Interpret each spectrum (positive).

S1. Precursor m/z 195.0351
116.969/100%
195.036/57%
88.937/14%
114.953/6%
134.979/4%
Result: Likely inorganic or metal-containing ion. (p = 0.80). RT = 74 s

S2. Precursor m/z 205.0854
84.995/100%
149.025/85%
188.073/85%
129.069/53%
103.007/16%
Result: Tentative composition C12H13O3+. RT = 74 s

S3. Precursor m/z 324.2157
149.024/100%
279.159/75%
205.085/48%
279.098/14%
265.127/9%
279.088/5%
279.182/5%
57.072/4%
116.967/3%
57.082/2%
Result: The ion is C18H30NO4+. A better scan would help confirm this. (p = 0.96). RT = 75 s.
Peak formulas, by exact mass: 149.024 C8H5O3+ | 279.159 C16H23O4+

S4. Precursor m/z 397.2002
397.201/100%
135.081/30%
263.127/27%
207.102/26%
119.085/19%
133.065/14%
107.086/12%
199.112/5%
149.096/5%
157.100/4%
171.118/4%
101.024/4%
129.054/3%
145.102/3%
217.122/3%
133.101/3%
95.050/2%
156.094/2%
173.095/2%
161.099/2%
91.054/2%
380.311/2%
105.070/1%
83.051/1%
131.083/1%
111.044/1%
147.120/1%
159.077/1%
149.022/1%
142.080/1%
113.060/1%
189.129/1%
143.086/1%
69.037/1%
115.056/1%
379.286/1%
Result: Tentative composition C24H29O5+. (p = 0.58). RT = 75 s.
Structure candidates for C24H30O6 [M+H-H2O]+, most likely first: Dimethyldibenzylidene sorbitol, Cc1ccc(C2OC3COC(c4ccc(C)c(C)c4)OC3C(C(O)CO)O2)cc1C 10% | Cc1cc(C)cc(C2OC3COC(c4cc(C)cc(C)c4)OC3C(C(O)CO)O2)c1 3% | not listed 87%
Peak formulas, by exact mass: 83.051 C5H7O+ | 91.054 C7H7+ | 95.050 C6H7O+ | 101.024 C4H5O3+ | 105.070 C8H9+ | 107.086 C8H11+ | 111.044 C6H7O2+ | 119.085 C9H11+ | 129.054 C6H9O3+ | 133.065 C9H9O+ | 133.101 C10H13+ | 135.081 C9H11O+ | 145.102 C11H13+ | 149.096 C10H13O+ | 171.118 C13H15+ | 199.112 C14H15O+ | 207.102 C12H15O3+ | 217.122 C14H17O2+ | 263.127 C15H19O4+ | 397.201 C24H29O5+ precursor

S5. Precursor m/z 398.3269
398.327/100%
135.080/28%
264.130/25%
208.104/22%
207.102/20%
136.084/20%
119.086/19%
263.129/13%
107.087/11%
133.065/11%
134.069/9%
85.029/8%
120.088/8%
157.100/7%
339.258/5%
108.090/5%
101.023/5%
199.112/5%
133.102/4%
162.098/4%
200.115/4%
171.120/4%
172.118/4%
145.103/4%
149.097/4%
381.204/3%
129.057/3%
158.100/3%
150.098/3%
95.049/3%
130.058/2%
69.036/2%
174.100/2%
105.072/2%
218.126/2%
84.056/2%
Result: Tentative composition C23H44NO4+. RT = 75 s

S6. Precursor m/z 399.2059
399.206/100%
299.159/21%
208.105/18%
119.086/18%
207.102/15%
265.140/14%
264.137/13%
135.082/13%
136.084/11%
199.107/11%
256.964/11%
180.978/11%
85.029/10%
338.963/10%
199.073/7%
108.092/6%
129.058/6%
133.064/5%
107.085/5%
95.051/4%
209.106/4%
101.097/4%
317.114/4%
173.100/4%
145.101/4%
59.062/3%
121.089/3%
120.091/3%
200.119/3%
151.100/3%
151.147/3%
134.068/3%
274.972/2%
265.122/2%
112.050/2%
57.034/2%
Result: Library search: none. No confident formula. Fragments with one fitting formula: 119.086 C9H11+, 112.050 C4H6N3O+, 85.029 C4H5O2+, 59.062 C2H7N2+, 57.034 C3H5O+. RT = 75 s

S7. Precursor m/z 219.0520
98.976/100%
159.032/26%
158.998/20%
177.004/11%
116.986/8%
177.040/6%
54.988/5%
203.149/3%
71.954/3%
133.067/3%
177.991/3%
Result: Likely metal adduct ion. (p = 0.60). RT = 77 s

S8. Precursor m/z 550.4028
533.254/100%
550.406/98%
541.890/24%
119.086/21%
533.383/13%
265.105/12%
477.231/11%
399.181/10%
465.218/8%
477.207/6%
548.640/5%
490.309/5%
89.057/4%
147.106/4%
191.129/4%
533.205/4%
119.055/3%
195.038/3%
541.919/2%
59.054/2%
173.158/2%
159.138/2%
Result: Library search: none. No confident formula. Mass differences fit NH3 to 533.383. Fragments with one fitting formula: 119.086 C9H11+. RT = 78 s

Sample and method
Organism: Homo sapiens
Run details: method: positive mode; treatment: aromatase inhibitor therapy; material: serum; clinical group: stopped therapy within 6 months due to arthralgia; time: 3 months
Study: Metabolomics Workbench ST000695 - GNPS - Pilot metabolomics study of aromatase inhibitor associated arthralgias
